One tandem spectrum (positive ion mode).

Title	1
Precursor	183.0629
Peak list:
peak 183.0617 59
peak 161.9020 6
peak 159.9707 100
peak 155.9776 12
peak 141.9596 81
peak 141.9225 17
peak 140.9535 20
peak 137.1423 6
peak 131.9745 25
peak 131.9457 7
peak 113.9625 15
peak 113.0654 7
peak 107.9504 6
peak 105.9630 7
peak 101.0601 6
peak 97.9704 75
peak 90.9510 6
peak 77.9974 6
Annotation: Reads as inorganic or metal-containing ion. This scan alone may not settle the call. Confidence 0.78. Elutes at 4.2 min.

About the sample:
Organism: Mus musculus
Acquired on: maXis 4G
Preparation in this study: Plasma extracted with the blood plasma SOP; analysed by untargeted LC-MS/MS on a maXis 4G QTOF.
Run details: group: specific-pathogen-free mouse
Project: Nobel twin study blood plasma
